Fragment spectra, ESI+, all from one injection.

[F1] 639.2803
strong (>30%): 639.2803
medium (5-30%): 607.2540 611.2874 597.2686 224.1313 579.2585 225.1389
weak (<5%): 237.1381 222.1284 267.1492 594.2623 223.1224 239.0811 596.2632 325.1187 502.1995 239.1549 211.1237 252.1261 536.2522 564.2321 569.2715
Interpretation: Fragments: 611.2874 C35H39N4O6+, 607.2540 C35H35N4O6+, 579.2585 C34H35N4O5+. Ion formula probably C36H39N4O7+. (p = 0.69). Collision energy 27.5.
Possible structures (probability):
C=CC1=C(C)C(=CC2=NC(=C3c4[nH]c(C=C5N=C(C=O)C(C)=C5CC)c(C)c4C(=O)C3C(=O)OC)C(CCC(=O)OC)C2C)NC1=O as [M+H]+ (0.10)
Cc1c2[nH]c(c1CCC(=O)O)C=c1[nH]c(c(CCC(=O)O)c1C)=Cc1[nH]c(c(CCC(=O)O)c1C)C=c1[nH]c(c(CCC(=O)O)c1C)=C2 as [M+H-H2O]+ (0.06)
not listed (0.84)

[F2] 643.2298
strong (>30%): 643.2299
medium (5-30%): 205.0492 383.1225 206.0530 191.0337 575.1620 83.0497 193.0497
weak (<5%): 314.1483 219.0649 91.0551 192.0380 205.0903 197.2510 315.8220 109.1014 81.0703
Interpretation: Small ions: 109.1014 C8H13+, 91.0551 C7H7+, 83.0497 C5H7O+. Collision energy 27.5.

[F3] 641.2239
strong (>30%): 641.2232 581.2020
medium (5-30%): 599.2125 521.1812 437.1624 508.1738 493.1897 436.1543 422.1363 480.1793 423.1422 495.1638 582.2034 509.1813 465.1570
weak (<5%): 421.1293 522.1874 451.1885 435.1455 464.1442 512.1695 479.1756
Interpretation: Fragment formulas: 599.2125 C32H31N4O8+, 581.2020 C32H29N4O7+, 437.1624 C26H21N4O3+, 436.1543 C28H22NO4+. Likely formula C34H32N4O9 ([M+H]+, ion C34H33N4O9+). (p = 0.72). Collision energy 27.5.

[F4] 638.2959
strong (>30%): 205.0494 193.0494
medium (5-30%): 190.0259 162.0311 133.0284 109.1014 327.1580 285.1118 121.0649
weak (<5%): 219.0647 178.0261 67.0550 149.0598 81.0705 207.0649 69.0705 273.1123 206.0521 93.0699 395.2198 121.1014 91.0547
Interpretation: Ranked ion formulas (unconfirmed): C35H44NO10+, score 0.36. Small ions: 121.0649 C8H9O+, 109.1014 C8H13+. Collision energy 27.5.

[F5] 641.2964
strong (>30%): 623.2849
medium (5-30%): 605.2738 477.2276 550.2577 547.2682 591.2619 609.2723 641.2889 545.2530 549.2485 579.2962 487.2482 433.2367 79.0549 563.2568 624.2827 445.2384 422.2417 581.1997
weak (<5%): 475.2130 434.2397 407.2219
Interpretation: Assigned ions: 623.2849 C36H39N4O6+, 609.2723 C35H37N4O6+, 605.2738 C36H37N4O5+, 591.2619 C35H35N4O5+. Likely formula C36H40N4O7 ([M+H]+, ion C36H41N4O7+). (p = 0.86). Collision energy 27.5.

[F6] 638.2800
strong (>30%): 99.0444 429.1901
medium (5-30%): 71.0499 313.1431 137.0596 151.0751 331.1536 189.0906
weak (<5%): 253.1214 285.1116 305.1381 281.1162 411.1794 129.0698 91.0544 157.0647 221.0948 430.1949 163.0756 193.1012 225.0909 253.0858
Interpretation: Fragments: 429.1901 C24H29O7+, 99.0444 C5H7O2+. Ion formula probably C31H44NO13+. (p = 0.82). Collision energy 27.5.

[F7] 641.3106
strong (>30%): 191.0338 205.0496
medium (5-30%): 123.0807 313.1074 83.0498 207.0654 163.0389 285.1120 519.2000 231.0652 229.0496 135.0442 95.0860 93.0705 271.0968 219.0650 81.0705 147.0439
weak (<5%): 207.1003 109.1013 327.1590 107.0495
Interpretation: Ranked ion formulas (unconfirmed): C39H45O8+, score 0.47. Small ions: 123.0807 C8H11O+, 95.0860 C7H11+, 83.0498 C5H7O+. Collision energy 27.5.

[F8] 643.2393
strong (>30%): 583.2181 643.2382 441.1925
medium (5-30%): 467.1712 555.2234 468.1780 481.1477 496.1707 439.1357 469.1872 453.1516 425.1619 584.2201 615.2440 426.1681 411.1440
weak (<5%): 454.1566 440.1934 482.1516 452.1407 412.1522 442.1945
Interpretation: Peaks explained: 583.2181 C32H31N4O7+, 555.2234 C31H31N4O6+, 496.1707 C25H26N3O8+, 468.1780 C24H26N3O7+. Likely formula C34H34N4O9 ([M+H]+, ion C34H35N4O9+). (p = 0.80). Collision energy 27.5.

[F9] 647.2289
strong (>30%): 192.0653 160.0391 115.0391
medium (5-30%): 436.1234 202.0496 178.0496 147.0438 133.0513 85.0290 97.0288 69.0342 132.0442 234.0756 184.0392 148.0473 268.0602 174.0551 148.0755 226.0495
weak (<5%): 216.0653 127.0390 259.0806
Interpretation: Ranked ion formulas (unconfirmed): C27H39N2O16+, score 0.33. Small ions: 115.0391 C5H7O3+, 97.0288 C5H5O2+, 85.0290 C4H5O2+. Collision energy 27.5.

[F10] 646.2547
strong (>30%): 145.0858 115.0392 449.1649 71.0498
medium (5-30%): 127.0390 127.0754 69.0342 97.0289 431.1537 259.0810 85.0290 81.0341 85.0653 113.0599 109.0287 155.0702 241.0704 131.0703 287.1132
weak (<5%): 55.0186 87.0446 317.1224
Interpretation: Fragments: 449.1649 C19H29O12+, 145.0858 C7H13O3+, 127.0754 C7H11O2+, 127.0390 C6H7O3+, 115.0392 C5H7O3+, 71.0498 C4H7O+. Ion formula probably C25H44NO18+. (p = 0.75). Collision energy 27.5.

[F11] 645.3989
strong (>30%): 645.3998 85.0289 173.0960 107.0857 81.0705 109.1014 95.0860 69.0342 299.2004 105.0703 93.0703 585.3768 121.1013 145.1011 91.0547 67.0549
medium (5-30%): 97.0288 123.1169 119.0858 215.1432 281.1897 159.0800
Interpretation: Main product ions: 173.0960 C12H13O+, 107.0857 C8H11+, 85.0289 C4H5O2+. Ion formula probably C37H57O9+. (p = 0.76). Collision energy 27.5.

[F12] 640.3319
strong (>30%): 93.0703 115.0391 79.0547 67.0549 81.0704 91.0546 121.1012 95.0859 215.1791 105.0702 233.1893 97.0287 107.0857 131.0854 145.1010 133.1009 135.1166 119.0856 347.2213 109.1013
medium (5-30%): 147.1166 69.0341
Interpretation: Ion formula probably C32H50NO12+. The call may need more than this one scan. (p = 0.51). Collision energy 27.5.
Possible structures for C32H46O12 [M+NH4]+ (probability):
thapsigargicin, CC=C(C)C(=O)OC1C(C)=C2C(C1OC(=O)CCCCC)C(C)(OC(C)=O)CC(OC(=O)CCC)C1(O)C2OC(=O)C1(C)O (0.17)
CC=C(C)C(=O)OC1C(C)=C2C(C1OC(=O)CCCC)C(C)(OC(C)=O)CC(OC(=O)C(C)CC)C1(O)C2OC(=O)C1(C)O (0.03)
not listed (0.80)

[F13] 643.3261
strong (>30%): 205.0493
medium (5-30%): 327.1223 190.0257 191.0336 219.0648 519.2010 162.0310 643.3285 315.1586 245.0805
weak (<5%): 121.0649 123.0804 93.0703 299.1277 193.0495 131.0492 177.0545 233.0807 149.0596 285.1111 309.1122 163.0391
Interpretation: Ranked ion formulas (unconfirmed): C39H47O8+, score 0.45. Collision energy 27.5.

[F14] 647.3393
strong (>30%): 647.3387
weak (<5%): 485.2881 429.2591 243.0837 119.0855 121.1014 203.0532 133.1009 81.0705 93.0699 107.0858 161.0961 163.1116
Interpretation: Main product ions: 243.0837 C9H16NaO6+, 203.0532 C6H12NaO6+, 121.1014 C9H13+, 119.0855 C9H11+. Likely formula C33H52O11 ([M+Na]+, ion C33H52NaO11+). (p = 0.80). Collision energy 27.5.

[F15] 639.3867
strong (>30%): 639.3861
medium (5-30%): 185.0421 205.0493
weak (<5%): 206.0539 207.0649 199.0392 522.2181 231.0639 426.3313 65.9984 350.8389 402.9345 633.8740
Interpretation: Main product ions: 205.0493 C11H9O4+, 185.0421 C6H10NaO5+. Ion formula probably C36H56NaO8+. (p = 0.80). Collision energy 27.5.

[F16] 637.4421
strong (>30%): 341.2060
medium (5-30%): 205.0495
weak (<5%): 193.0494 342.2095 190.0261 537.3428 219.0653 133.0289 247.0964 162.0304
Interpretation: Fragment formulas: 341.2060 C17H29N2O5+, 205.0495 C11H9O4+. Ion formula probably C35H61N2O8+. (p = 0.51). Collision energy 27.5.
Possible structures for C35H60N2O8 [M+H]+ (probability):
CC(C)C1CC(=O)N(CCCCCC(=O)CCC(NC(=O)CCCCCCCCCCCCCCCCC(=O)O)C(=O)O)C1=O (0.12)
not listed (0.88)

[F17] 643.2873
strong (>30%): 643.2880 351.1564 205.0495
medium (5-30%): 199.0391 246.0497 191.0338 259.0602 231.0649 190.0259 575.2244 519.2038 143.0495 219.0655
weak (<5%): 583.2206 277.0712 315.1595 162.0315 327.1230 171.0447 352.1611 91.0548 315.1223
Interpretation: Ranked ion formulas (unconfirmed): C36H44NaO9+, score 0.20. Collision energy 27.5.

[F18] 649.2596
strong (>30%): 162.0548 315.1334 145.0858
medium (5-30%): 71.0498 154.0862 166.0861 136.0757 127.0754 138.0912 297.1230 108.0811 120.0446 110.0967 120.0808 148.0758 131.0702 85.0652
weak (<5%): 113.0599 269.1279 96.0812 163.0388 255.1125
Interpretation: Ranked ion formulas (unconfirmed): C31H41N2O13+, score 0.28. Small ions: 127.0754 C7H11O2+, 108.0811 C7H10N+, 71.0498 C4H7O+. Collision energy 27.5.

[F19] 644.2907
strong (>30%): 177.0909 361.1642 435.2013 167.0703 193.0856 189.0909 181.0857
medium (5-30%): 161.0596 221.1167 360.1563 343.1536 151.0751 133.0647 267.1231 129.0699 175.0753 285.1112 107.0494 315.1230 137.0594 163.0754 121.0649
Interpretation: Main product ions: 435.2013 C23H31O8+, 361.1642 C20H25O6+, 193.0856 C11H13O3+, 189.0909 C12H13O2+, 177.0909 C11H13O2+, 167.0703 C9H11O3+. [M+NH4]+ of C30H42O14; a weak lead is COc1cc(C2Oc3c(OC)cc(CCCO)cc3C2COC2OC(CO)C(O)C(O)C2O)cc(OC)c1OC(CO)CO or something close to it. (p = 0.50). Collision energy 27.5.

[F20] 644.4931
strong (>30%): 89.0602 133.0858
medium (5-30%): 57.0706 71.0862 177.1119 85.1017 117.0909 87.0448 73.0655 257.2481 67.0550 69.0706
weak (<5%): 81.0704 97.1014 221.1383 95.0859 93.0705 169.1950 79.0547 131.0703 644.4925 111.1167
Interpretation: Peaks explained: 133.0858 C6H13O3+, 89.0602 C4H9O2+, 57.0706 C4H9+. [M+NH4]+ of C32H66O11; a weak lead is CCCCCCCCCCCCOCCOCCOCCOCCOCCOCCOCCOCCOCCOCCO or something close to it. Likely class: Organooxygen compounds. (p = 0.53). Collision energy 27.5.
Possible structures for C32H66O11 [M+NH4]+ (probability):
CCCCCCCCCCCCOCCOCCOCCOCCOCCOCCOCCOCCOCCOCCO (0.53)
not listed (0.47)

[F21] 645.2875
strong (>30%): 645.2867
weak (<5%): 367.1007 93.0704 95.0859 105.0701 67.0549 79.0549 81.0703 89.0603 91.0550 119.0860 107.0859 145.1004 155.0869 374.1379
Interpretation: Assigned ions: 367.1007 C15H20NaO9+, 105.0701 C8H9+, 95.0859 C7H11+, 93.0704 C7H9+. Ion formula probably C32H46NaO12+. (p = 0.79). Collision energy 27.5.

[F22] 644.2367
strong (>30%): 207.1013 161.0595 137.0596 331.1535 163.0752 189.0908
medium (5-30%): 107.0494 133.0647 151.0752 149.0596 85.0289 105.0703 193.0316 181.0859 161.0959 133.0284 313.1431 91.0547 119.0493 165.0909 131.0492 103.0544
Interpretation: Fragments: 207.1013 C12H15O3+, 189.0908 C12H13O2+, 163.0752 C10H11O2+, 161.0595 C10H9O2+, 137.0596 C8H9O2+, 107.0494 C7H7O+. Likely formula C29H38O13S ([M+NH4]+, ion C29H42NO13S+). (p = 0.87). Collision energy 27.5.

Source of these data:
Study organism: Clematis chinensis
MS platform: Q Exactive
Project: Reference metabolome of Clematis chinensis, several tissues, redundant spectra removed
